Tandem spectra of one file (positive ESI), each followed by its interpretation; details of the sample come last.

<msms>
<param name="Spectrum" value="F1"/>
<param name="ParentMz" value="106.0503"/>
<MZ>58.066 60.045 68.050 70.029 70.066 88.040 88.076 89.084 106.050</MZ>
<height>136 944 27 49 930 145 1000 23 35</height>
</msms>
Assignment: [M+H]+ of C3H7NO3, probably SERINE, NC(CO)C(=O)O. The spectrum may be mixed. Eluted at 656 s. CE 30.

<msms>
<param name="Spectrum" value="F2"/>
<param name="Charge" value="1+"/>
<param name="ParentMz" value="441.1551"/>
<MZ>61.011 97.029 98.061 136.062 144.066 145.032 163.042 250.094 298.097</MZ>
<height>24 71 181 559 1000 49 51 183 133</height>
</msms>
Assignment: [M]+ of C17H25N6O6S; best candidate, uncertain: CC(=O)NC(CC[S+](C)CC1OC(n2cnc3c(N)ncnc32)C(O)C1O)C(=O)O. Likely class: 5'-deoxyribonucleosides. Eluted at 657 s. CE 30.
Peak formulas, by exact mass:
97.029 C5H5O2+
98.061 C5H8NO+
136.062 C5H6N5+
144.066 C6H10NO3+
145.032 C6H9O2S+
163.042 C6H11O3S+
250.094 C10H12N5O3+
298.097 C11H16N5O3S+
Candidates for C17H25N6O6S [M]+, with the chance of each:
CC(=O)NC(CC[S+](C)CC1OC(n2cnc3c(N)ncnc32)C(O)C1O)C(=O)O 0.68
C[S+](CCCC(=O)NCC(=O)O)CC1OC(n2cnc3c(N)ncnc32)C(O)C1O (in silico) 0.03
other 0.29

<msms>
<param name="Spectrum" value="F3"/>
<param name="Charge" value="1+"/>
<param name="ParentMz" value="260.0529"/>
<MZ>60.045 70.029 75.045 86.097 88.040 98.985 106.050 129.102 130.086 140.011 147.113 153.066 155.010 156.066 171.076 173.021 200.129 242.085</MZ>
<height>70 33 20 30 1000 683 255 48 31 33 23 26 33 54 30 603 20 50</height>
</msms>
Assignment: [M+H]+ of C6H14NO8P, probably glycero-3-phosphoserine, NC(COP(=O)(O)OCC(O)CO)C(=O)O. Likely class: Glycerophospholipids. Eluted at 658 s. CE 30.
Peak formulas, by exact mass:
60.045 C2H6NO+
88.040 C3H6NO2+
98.985 H4O4P+
106.050 C3H8NO3+
173.021 C3H10O6P+ (C3H5NO2 lost)
Candidates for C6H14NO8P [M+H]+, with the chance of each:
glycero-3-phosphoserine, NC(COP(=O)(O)OCC(O)CO)C(=O)O 0.74
NC(COP(=O)(O)OC(CO)CO)C(=O)O 0.05
other 0.21

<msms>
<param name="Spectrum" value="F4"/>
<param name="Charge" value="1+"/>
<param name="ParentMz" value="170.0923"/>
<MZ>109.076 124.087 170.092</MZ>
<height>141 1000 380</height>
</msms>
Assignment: [M+H]+ of C7H11N3O2; best candidate, uncertain: 1-Methyl-L-histidine, Cn1cnc(CC(N)C(=O)O)c1. Likely class: Carboxylic acids and derivatives. Eluted at 658 s. CE 30.
Peak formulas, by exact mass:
109.076 C6H9N2+ (CH3NO2 lost)
124.087 C6H10N3+ (CH2O2 lost)
170.092 precursor
Candidates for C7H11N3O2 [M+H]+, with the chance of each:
1-Methyl-L-histidine, Cn1cnc(CC(N)C(=O)O)c1 0.60
3-methylhistidine, Cn1cncc1CC(N)C(=O)O 0.04
other 0.36

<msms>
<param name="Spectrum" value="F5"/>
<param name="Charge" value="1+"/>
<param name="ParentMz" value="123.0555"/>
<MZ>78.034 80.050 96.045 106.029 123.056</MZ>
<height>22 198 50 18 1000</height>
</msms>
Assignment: [M+H]+ of C6H6N2O; best candidate, uncertain: Nicotinamide, NC(=O)c1cccnc1. Likely class: Pyridines and derivatives. Eluted at 658 s. CE 30.
Peak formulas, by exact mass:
78.034 C5H4N+ (CH3NO lost)
80.050 C5H6N+ (HNCO lost)
96.045 C5H6NO+ (HCN lost)
106.029 C6H4NO+ (NH3 lost)
123.056 precursor
Candidates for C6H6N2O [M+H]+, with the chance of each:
Nicotinamide, NC(=O)c1cccnc1 0.65
other 0.35

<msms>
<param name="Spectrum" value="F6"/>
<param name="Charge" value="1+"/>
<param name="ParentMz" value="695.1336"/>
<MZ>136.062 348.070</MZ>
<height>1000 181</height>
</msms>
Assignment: The ion is C20H29N10O14P2+. Likely class: Purine nucleotides. Eluted at 659 s. CE 30.
Peak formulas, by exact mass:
136.062 C5H6N5+
Candidates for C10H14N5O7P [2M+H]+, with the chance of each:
adenosine 5'-monophosphate, Nc1ncnc2c1ncn2C1OC(COP(=O)(O)O)C(O)C1O 0.30
other 0.70

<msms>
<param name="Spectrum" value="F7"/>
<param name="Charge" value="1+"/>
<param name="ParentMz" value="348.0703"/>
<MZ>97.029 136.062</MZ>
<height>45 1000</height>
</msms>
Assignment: Tentatively adenosine 5'-monophosphate, Nc1ncnc2c1ncn2C1OC(COP(=O)(O)O)C(O)C1O or a related isomer (C10H14N5O7P, [M+H]+). This scan alone may not settle the call. Eluted at 660 s. CE 30.
Peak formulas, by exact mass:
97.029 C5H5O2+
136.062 C5H6N5+
Candidates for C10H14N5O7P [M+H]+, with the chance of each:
adenosine 5'-monophosphate, Nc1ncnc2c1ncn2C1OC(COP(=O)(O)O)C(O)C1O 0.40
2'-Adenylic acid, Nc1ncnc2c1ncn2C1OC(CO)C(O)C1OP(=O)(O)O 0.06
3'-AMP, Nc1ncnc2c1ncn2C1OC(CO)C(OP(=O)(O)O)C1O 0.05
Alpha-adenosine monophosphate, Nc1ncnc2ncn(C3OC(COP(=O)(O)O)C(O)C3O)c12 0.03
other 0.46

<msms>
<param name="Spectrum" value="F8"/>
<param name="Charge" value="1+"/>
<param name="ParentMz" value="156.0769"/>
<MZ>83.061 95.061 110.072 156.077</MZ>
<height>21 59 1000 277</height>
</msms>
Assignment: Tentatively histidine, NC(Cc1c[nH]cn1)C(=O)O or a related isomer (C6H9N3O2, [M+H]+). Likely class: Carboxylic acids and derivatives. Eluted at 660 s. CE 30.
Peak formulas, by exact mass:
95.061 C5H7N2+ (CH3NO2 lost)
110.072 C5H8N3+ (CH2O2 lost)
156.077 precursor
Candidates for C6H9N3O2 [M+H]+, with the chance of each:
histidine, NC(Cc1c[nH]cn1)C(=O)O 0.47
other 0.53

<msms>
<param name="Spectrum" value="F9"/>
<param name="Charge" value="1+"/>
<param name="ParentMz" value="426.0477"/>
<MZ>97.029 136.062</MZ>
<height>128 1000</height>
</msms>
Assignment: Ion C11H17N5O9PS+, likely [M+H]+ of C11H16N5O9PS; structure open. Eluted at 660 s. CE 30.
Peak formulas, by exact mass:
97.029 C5H5O2+
136.062 C5H6N5+
Candidates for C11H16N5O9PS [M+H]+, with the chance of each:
CS(=O)(=O)OP(=O)(O)OCC1OC(n2cnc3c(N)ncnc32)C(O)C1O (in silico) 0.19
Nc1ncnc2c1ncn2C1OC(COP(=O)(O)CS(=O)(=O)O)C(O)C1O 0.04
other 0.77

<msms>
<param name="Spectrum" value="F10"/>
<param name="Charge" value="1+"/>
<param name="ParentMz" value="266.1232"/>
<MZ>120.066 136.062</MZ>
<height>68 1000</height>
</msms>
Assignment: The ion is C10H20NO7+. This scan alone may not settle the call. Some main peaks are unassigned, so the spectrum may be mixed. The spectrum may be mixed. Eluted at 662 s. CE 30.

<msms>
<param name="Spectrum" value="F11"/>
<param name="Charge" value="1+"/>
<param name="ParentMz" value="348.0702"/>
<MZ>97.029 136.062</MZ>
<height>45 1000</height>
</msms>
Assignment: Tentatively adenosine 5'-monophosphate, Nc1ncnc2c1ncn2C1OC(COP(=O)(O)O)C(O)C1O or a related isomer (C10H14N5O7P, [M+H]+). This scan alone may not settle the call. Eluted at 664 s. CE 30.
Peak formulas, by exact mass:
97.029 C5H5O2+
136.062 C5H6N5+
Candidates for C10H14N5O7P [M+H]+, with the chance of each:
adenosine 5'-monophosphate, Nc1ncnc2c1ncn2C1OC(COP(=O)(O)O)C(O)C1O 0.40
2'-Adenylic acid, Nc1ncnc2c1ncn2C1OC(CO)C(O)C1OP(=O)(O)O 0.05
3'-AMP, Nc1ncnc2c1ncn2C1OC(CO)C(OP(=O)(O)O)C1O 0.04
Alpha-adenosine monophosphate, Nc1ncnc2ncn(C3OC(COP(=O)(O)O)C(O)C3O)c12 0.03
other 0.48

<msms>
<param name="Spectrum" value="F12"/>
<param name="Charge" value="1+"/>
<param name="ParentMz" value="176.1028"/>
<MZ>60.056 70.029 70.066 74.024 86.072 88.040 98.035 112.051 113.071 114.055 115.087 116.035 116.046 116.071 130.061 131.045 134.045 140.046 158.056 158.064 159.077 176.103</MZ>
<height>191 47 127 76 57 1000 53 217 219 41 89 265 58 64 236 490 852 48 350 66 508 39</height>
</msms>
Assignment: [M+H]+ of C6H13N3O3, probably Citrulline, NC(=O)NCCCC(N)C(=O)O. Likely class: Carboxylic acids and derivatives. This scan alone may not settle the call. The spectrum may be mixed. Eluted at 664 s. CE 30.
Peak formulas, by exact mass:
70.029 C3H4NO+
70.066 C4H8N+
74.024 C2H4NO2+
86.072 C3H8N3+ (C3H6O3 lost)
88.040 C3H6NO2+ (C3H8N2O lost)
98.035 C3H4N3O+ (C3H10O2 lost)
112.051 C4H6N3O+ (C2H8O2 lost)
113.071 C5H9N2O+ (CH5NO2 lost)
115.087 C5H11N2O+ (CH3NO2 lost)
116.035 C4H6NO3+ (C2H8N2 lost)
116.046 C3H6N3O2+ (C3H8O lost)
116.071 C5H10NO2+ (piece *CCCC(N)C(=O)O)
130.061 C4H8N3O2+ (C2H6O lost)
131.045 C4H7N2O3+ (C2H7N lost)
159.077 C6H11N2O3+ (NH3 lost)
176.103 precursor
Candidates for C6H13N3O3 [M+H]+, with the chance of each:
Citrulline, NC(=O)NCCCC(N)C(=O)O 0.88
other 0.12

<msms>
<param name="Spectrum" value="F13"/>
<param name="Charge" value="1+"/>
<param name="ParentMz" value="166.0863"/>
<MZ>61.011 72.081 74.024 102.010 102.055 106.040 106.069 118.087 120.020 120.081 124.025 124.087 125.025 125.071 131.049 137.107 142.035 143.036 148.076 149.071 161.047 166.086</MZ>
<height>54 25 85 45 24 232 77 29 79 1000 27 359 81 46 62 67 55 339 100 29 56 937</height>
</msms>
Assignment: Tentatively Phenylalanine, NC(Cc1ccccc1)C(=O)O or a related isomer (C9H11NO2, [M+H]+). The spectrum may be mixed. Eluted at 664 s. CE 30.
Peak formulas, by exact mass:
74.024 C2H4NO2+ (C7H8 lost)
120.081 C8H10N+ (CH2O2 lost)
131.049 C9H7O+ (H2O + NH3 lost)
148.076 C9H10NO+ (H2O lost)
166.086 precursor
Candidates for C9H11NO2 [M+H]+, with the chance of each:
Phenylalanine, NC(Cc1ccccc1)C(=O)O 0.44
other 0.56

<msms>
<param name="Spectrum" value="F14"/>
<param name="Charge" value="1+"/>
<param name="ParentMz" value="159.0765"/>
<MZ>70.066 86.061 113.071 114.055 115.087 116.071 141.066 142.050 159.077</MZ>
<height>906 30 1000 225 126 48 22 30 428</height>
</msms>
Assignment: Ion C6H11N2O3+, likely [M+H]+ of C6H10N2O3; structure open. Likely class: Carboxylic acids and derivatives. Eluted at 665 s. CE 30.
Peak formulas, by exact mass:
70.066 C4H8N+ (C2H3NO3 lost)
113.071 C5H9N2O+ (CH2O2 lost)
114.055 C5H8NO2+ (CH3NO lost)
115.087 C5H11N2O+ (CO2 lost)
116.071 C5H10NO2+ (HNCO lost)
159.077 precursor
Candidates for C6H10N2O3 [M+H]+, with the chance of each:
NC(CCCN=C=O)C(=O)O (in silico) 0.09
2-oxo-1,3-diazepane-4-carboxylic acid, O=C1NCCCC(C(=O)O)N1 0.07
other 0.84

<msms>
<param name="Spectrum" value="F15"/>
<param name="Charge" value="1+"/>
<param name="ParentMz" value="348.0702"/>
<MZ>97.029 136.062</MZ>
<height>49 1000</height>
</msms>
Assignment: [M+H]+ of C10H14N5O7P, probably adenosine 5'-monophosphate, Nc1ncnc2c1ncn2C1OC(COP(=O)(O)O)C(O)C1O. Likely class: Purine nucleotides. Eluted at 667 s. CE 30.
Peak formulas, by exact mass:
97.029 C5H5O2+
136.062 C5H6N5+ protonated adenine
Candidates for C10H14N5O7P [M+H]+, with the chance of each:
adenosine 5'-monophosphate, Nc1ncnc2c1ncn2C1OC(COP(=O)(O)O)C(O)C1O 0.79
2'-Adenylic acid, Nc1ncnc2c1ncn2C1OC(CO)C(O)C1OP(=O)(O)O 0.05
3'-AMP, Nc1ncnc2c1ncn2C1OC(CO)C(OP(=O)(O)O)C1O 0.04
7-(5-O-phosphono-ribofuranosyl)-7H-purin-2-amine, N=c1nc2ncn(C3OC(COP(=O)(O)O)C(O)C3O)c2c[nH]1 0.03
other 0.09

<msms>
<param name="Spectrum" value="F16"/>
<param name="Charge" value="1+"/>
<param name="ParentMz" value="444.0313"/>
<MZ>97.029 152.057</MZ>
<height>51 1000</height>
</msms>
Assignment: [M+H]+ of C10H15N5O11P2, probably Guanosine diphosphate, Nc1nc(=O)c2ncn(C3OC(COP(=O)(O)OP(=O)(O)O)C(O)C3O)c2[nH]1. Likely class: Purine nucleotides. Eluted at 668 s. CE 30.
Peak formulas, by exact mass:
97.029 C5H5O2+
152.057 C5H6N5O+ protonated guanine
Candidates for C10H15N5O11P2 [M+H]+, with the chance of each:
Guanosine diphosphate, Nc1nc(=O)c2ncn(C3OC(COP(=O)(O)OP(=O)(O)O)C(O)C3O)c2[nH]1 0.74
other 0.26

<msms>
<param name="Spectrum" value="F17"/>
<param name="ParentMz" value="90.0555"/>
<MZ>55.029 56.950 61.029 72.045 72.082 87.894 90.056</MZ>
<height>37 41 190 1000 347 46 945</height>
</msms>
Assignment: Ion C3H8NO2+, likely [M+H]+ of C3H7NO2; structure open. Eluted at 668 s. CE 30.
Peak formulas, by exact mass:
61.029 C2H5O2+ (CH3N lost)
72.045 C3H6NO+ (H2O lost)
90.056 precursor
Candidates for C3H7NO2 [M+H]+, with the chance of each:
Alanine, CC(N)C(=O)O 0.18
1-amino-1-hydroxypropan-2-one, CC(=O)C(N)O 0.06
Lactamide, CC(O)C(N)=O 0.03
other 0.73

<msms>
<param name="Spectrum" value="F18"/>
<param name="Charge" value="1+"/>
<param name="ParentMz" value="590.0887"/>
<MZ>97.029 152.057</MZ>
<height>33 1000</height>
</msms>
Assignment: [M+H]+ of C16H25N5O15P2; probably GDP-L-fucose, CC1OC(OP(=O)(O)OP(=O)(O)OCC2OC(n3cnc4c(=O)[nH]c(N)nc43)C(O)C2O)C(O)C(O)C1O or a near isomer. Likely class: Purine nucleotides. Eluted at 668 s. CE 30.
Peak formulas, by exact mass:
152.057 C5H6N5O+
Candidates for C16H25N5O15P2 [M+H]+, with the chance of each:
GDP-L-fucose, CC1OC(OP(=O)(O)OP(=O)(O)OCC2OC(n3cnc4c(=O)[nH]c(N)nc43)C(O)C2O)C(O)C(O)C1O 0.72
CC(OP(=O)(OCC1OC(n2cnc3c(=O)[nH]c(N)nc32)C(O)C1O)OP(=O)(O)O)C(O)C(O)C(O)C=O 0.04
other 0.24

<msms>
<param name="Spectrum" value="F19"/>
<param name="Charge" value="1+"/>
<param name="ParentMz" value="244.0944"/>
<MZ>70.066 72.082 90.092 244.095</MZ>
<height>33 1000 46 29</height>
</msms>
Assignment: [M+H]+ of C7H18NO6P; best candidate, uncertain: CN(C)CCOP(=O)(O)OCC(O)CO. Likely class: Organic phosphoric acids and derivatives. Eluted at 669 s. CE 30.
Peak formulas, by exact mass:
72.082 C4H10N+
90.092 C4H12NO+
244.095 precursor
Candidates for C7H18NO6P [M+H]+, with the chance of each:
CN(C)CCOP(=O)(O)OCC(O)CO 0.53
other 0.47

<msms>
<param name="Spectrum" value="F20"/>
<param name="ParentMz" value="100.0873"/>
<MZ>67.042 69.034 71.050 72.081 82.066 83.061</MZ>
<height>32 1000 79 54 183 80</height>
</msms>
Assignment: Best ion formula, uncertain: C4H10N3+. Another ion of the same compound would help confirm this. Some main peaks are unassigned, so the spectrum may be mixed. The spectrum may be mixed. Eluted at 670 s. CE 30.

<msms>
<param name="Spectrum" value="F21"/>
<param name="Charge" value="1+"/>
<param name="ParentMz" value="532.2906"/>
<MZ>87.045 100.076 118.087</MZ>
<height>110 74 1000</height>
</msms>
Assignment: By mass alone: 118.087 C5H12NO2+, 100.076 C5H10NO+, 87.045 C4H7O2+. Candidate ion formulas, none certain: C29H42NO8+ 0.89. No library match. Eluted at 670 s. CE 30.

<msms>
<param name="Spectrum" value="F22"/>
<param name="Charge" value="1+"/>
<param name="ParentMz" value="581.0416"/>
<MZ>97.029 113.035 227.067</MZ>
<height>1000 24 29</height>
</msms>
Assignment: [M+H]+ of C15H22N2O18P2; probably Uridine 5'-diphosphoglucuronic acid, O=C(O)C1OC(OP(=O)(O)OP(=O)(O)OCC2OC(n3ccc(=O)[nH]c3=O)C(O)C2O)C(O)C(O)C1O or a near isomer. Likely class: Pyrimidine nucleotides. Eluted at 672 s. CE 30.
Peak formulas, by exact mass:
97.029 C5H5O2+
Candidates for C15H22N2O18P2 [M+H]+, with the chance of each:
Uridine 5'-diphosphoglucuronic acid, O=C(O)C1OC(OP(=O)(O)OP(=O)(O)OCC2OC(n3ccc(=O)[nH]c3=O)C(O)C2O)C(O)C(O)C1O 0.77
O=C(O)C1OC(OC2C(COP(=O)(O)OP(=O)(O)O)OC(n3ccc(=O)[nH]c3=O)C2O)C(O)C(O)C1O 0.03
other 0.20

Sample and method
Species: Mus musculus
Mass spectrometer: Thermo Q Exactive HF-X Orbitrap
Run details: extract: acetonitrile/methanol/water 4/4/2; method: HILIC positive mode; treatment: fed (control); material: Liver; genotype: wild type
Project: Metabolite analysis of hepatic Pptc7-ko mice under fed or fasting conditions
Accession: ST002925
